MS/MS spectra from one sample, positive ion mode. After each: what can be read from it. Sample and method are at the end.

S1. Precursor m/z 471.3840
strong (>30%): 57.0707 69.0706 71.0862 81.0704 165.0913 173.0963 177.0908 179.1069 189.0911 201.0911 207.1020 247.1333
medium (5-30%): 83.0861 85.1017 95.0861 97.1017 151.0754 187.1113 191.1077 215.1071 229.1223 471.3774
Low-mass fragments fit 97.1017 C7H13+, 95.0861 C7H11+, 85.1017 C6H13+, 83.0861 C6H11+, 81.0704 C6H9+, 71.0862 C5H11+, 69.0706 C5H9+, 57.0707 C4H9+. No confident formula. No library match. RT 560 s.

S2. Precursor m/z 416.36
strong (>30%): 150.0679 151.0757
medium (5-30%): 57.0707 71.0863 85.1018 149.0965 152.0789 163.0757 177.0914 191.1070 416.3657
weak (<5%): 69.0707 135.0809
Low-mass fragments fit 85.1018 C6H13+, 71.0863 C5H11+, 57.0707 C4H9+. No confident formula. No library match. RT 560 s.

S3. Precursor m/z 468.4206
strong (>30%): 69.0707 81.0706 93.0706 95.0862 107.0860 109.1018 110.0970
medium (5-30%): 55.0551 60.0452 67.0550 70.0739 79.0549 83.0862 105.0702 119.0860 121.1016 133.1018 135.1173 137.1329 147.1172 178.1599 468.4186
Low-mass fragments fit 137.1329 C10H17+, 119.0860 C9H11+, 110.0970 C7H12N+, 109.1018 C8H13+, 107.0860 C8H11+, 105.0702 C8H9+, 95.0862 C7H11+, 93.0706 C7H9+, 83.0862 C6H11+, 81.0706 C6H9+, 79.0549 C6H7+, 69.0707 C5H9+, 67.0550 C5H7+, 60.0452 C2H6NO+, 55.0551 C4H7+. No confident formula. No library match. RT 560 s.

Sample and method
Species: Euphorbiaceae
Acquired on: Q-Exactive Plus
Study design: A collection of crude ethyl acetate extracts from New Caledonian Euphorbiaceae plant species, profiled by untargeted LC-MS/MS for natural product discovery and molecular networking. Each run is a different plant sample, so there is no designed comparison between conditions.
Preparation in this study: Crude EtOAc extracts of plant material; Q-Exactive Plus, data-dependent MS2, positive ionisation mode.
Extract: ethyl acetate
Setting: New Caledonia
Method: Q-Exactive Plus, ddMS2, positive mode
Material: plant crude extract
Dataset: New Caledonian Euphorbiaceae part1
Repository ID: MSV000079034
